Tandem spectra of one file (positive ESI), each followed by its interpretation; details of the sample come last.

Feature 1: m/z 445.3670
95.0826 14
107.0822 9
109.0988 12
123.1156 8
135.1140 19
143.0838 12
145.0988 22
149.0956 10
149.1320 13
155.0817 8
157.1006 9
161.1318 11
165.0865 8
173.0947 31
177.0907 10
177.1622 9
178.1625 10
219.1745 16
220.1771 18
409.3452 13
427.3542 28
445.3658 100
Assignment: Likely formula C29H48O3 ([M+H]+, ion C29H49O3+). It comes off at 464 s.

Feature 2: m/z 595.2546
434.2130 1
435.2105 2
449.1925 1
461.1964 1
462.2012 4 C26H28N3O5+
463.2061 2
464.2103 1
479.2063 1
489.2315 1
494.2278 1
507.2385 6 C31H31N4O3+ (loss of C3H4O3)
508.2406 2
535.2326 37 C32H31N4O4+ (loss of C2H4O2)
536.2359 12
537.2398 2
553.2787 1
553.3459 3
566.2126 1
567.2575 6 C33H35N4O5+ (loss of CO)
568.2593 2
569.2607 1
595.2540 100 C34H35N4O6+ precursor
Assignment: Likely formula C34H34N4O6 ([M+H]+, ion C34H35N4O6+). A better scan would help confirm this. It comes off at 418 s.

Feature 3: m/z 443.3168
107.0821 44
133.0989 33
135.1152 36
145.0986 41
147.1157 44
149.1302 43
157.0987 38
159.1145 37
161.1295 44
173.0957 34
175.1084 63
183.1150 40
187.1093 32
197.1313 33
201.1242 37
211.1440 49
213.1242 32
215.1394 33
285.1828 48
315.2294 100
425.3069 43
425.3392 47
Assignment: Tentative composition C28H43O4+. A better scan would help confirm this. Much of the strong signal is not assigned to this ion. It comes off at 411 s.

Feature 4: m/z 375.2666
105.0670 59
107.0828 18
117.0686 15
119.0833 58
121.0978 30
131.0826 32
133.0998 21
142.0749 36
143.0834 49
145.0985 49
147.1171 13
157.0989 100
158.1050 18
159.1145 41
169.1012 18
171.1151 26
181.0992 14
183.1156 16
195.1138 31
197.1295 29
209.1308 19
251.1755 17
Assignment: Tentative composition C27H35O+. A better scan would help confirm this. Much of the strong signal is not assigned to this ion. It comes off at 416 s.

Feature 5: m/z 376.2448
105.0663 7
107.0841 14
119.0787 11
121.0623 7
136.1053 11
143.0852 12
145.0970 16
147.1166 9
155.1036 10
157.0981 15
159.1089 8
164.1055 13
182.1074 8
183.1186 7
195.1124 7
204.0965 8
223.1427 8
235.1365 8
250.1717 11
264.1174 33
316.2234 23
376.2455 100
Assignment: Tentative composition C20H35NNaO4+. A better scan would help confirm this. It comes off at 412 s.

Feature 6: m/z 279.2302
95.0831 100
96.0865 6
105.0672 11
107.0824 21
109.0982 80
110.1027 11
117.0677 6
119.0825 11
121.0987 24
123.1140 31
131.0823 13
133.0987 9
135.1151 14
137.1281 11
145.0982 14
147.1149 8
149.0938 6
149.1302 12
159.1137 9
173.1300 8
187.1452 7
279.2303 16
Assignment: Composition C18H31O2+; not identified further. A better scan would help confirm this. Much of the strong signal is not assigned to this ion. It comes off at 423 s.

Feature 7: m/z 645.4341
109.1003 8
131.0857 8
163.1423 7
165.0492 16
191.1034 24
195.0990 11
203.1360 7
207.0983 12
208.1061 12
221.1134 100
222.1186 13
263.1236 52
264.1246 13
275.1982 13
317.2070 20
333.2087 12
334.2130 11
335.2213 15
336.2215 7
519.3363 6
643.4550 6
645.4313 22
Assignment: By mass alone: 131.0857 C10H11+, 109.1003 C8H13+. No formula scored well. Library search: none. It comes off at 458 s.

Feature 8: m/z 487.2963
105.0677 3
106.0757 3
119.0846 2
121.1005 2
131.0818 3
133.1003 4
157.0977 3
161.1339 4
177.1627 3
187.1466 7
189.1585 6
201.1613 4
263.0458 57 C13H12O4P+
264.0490 9
319.1088 92 C17H20O4P+
320.1098 17
321.1146 3
337.1189 3
375.1696 100
376.1715 19
431.2297 8
485.3143 3
Assignment: Likely formula C29H43O4P ([M+H]+, ion C29H44O4P+). A better scan would help confirm this. It comes off at 407 s.
Chance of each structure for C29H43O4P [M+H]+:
  CC(C)(C)c1cc2c(c(C(C)(C)C)c1)OP(=O)(O)Oc1c(cc(C(C)(C)C)cc1C(C)(C)C)C2 (0.16)
  not listed (0.84)

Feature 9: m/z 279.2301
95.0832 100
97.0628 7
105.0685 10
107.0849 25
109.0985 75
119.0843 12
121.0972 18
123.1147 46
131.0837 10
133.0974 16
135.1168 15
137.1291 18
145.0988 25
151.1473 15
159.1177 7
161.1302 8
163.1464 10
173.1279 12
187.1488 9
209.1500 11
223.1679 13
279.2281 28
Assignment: Tentative composition C18H31O2+. A better scan would help confirm this. Much of the strong signal is not assigned to this ion. It comes off at 421 s.

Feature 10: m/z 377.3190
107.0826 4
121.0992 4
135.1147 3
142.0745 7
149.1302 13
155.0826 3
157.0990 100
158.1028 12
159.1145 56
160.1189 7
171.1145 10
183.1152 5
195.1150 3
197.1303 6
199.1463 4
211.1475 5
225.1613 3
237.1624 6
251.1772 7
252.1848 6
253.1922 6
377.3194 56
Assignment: Tentative composition C28H41+. A better scan would help confirm this. Much of the strong signal is not assigned to this ion. It comes off at 429 s.

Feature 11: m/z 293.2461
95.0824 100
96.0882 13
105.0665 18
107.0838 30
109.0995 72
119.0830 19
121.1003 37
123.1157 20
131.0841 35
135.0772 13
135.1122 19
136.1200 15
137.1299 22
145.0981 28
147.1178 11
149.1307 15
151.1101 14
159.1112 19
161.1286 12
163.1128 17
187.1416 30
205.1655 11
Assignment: Composition C19H33O2+; not identified further. A better scan would help confirm this. Much of the strong signal is not assigned to this ion. It comes off at 415 s.

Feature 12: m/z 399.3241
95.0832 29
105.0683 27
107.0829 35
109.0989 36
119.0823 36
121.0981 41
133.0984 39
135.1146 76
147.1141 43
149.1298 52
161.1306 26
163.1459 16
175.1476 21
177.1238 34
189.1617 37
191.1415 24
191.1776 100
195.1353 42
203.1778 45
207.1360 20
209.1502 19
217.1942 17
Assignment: Tentative composition C27H43O2+. A better scan would help confirm this. Much of the strong signal is not assigned to this ion. It comes off at 408 s.

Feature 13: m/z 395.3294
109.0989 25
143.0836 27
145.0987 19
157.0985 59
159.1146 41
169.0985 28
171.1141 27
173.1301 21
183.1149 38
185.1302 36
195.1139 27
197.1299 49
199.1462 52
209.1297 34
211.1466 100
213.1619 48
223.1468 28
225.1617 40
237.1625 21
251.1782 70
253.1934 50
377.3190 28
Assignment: Tentative composition C28H43O+. Another ion of the same compound would help confirm this. Much of the strong signal is not assigned to this ion. It comes off at 431 s.

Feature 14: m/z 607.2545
95.0831 3
159.1087 4
187.1454 3
277.2160 4
411.3649 5
447.2124 5
463.2635 4
474.2016 4 C27H28N3O5+
475.2238 5 C28H31N2O5+
506.2356 4
519.1913 3
519.2408 16 C32H31N4O3+ (loss of C3H4O3)
520.2417 8
547.2324 100 C33H31N4O4+ (loss of C2H4O2)
548.2368 38
549.2372 10
561.2533 4
579.2587 18 C34H35N4O5+ (loss of CO)
580.2664 5
605.3964 4
605.4323 6
607.2534 54 C35H35N4O6+ precursor
Assignment: Tentative composition C35H35N4O6+. A better scan would help confirm this. It comes off at 428 s.

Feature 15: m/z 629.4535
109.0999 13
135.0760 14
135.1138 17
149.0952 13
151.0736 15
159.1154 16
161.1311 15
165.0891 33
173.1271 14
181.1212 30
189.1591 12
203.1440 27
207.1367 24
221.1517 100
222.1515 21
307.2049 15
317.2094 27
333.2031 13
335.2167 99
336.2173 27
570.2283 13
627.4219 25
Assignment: Tentative composition C42H61O4+. A better scan would help confirm this. It comes off at 460 s.

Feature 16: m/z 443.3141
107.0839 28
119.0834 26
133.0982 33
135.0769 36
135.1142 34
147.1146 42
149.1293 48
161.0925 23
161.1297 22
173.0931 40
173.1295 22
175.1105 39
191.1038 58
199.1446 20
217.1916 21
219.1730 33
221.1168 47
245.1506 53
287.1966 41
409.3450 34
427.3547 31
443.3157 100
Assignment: Composition C28H43O4+; not identified further. A better scan would help confirm this. Much of the strong signal is not assigned to this ion. It comes off at 457 s.

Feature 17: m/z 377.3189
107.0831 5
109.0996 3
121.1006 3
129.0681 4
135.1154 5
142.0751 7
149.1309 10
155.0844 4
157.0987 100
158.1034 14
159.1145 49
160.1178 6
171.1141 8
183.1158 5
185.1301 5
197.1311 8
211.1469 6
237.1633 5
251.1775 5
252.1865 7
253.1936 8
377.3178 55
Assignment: Composition C28H41+; not identified further. A better scan would help confirm this. Much of the strong signal is not assigned to this ion. It comes off at 431 s.

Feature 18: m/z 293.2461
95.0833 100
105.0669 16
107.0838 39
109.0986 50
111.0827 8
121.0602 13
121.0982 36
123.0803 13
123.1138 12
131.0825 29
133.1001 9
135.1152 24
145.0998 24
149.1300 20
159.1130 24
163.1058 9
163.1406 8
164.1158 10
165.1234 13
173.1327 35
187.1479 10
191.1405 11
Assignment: Tentative composition C19H33O2+. A better scan would help confirm this. Much of the strong signal is not assigned to this ion. It comes off at 413 s.

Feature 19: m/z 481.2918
109.0999 1
135.1140 1
145.0957 1
153.0878 2
157.0963 1
185.1322 1
355.2225 61 C21H32NaO3+
356.2249 10
357.2312 1
373.2307 2
374.2348 1
396.2443 1
479.3557 1
481.2905 100 C28H42NaO5+ precursor
Assignment: Likely formula C28H42O5 ([M+Na]+, ion C28H42NaO5+). Likely class: Prenol lipids. It comes off at 439 s.
Chance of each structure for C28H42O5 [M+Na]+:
  Chaxine B, CC(C)C(C)C=CC(C)C1CCC2C(=CC(=O)OC3(C)CCC(O)CC3=O)C(=O)CCC21C (0.30)
  CC(C)C(C)C=CC(C)C1CCC2C(=CC(=O)OC3CCC(C)(O)C(=O)C3)C(=O)CCC21C (0.05)
  not listed (0.65)

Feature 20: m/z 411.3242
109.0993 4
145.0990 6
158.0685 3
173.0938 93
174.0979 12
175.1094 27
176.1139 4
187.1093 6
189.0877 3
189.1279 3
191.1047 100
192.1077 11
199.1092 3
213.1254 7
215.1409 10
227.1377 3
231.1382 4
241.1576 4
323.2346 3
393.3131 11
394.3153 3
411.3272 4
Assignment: Composition C28H43O2+; not identified further. A better scan would help confirm this. Much of the strong signal is not assigned to this ion. It comes off at 465 s.

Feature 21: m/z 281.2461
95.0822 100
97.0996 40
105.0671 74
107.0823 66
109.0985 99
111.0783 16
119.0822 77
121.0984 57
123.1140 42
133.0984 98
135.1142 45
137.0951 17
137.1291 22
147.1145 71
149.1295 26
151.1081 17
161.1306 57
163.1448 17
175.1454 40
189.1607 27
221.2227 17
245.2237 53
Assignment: Tentative composition C18H33O2+. A better scan would help confirm this. Much of the strong signal is not assigned to this ion. It comes off at 444 s.

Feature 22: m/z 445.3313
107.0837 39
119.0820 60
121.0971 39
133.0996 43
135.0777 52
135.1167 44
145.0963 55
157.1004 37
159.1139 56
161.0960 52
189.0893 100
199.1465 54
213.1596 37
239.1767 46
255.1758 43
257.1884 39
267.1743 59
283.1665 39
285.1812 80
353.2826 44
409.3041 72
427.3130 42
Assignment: Composition C28H45O4+; not identified further. A better scan would help confirm this. Much of the strong signal is not assigned to this ion. It comes off at 448 s.

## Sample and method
Sample origin: Atta texana
Acquired on: maXis
Setting: fungus garden layer A
Extract: dichloromethane-methanol (2:1)
Method: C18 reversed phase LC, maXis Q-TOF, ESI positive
Material: fungus garden
Study: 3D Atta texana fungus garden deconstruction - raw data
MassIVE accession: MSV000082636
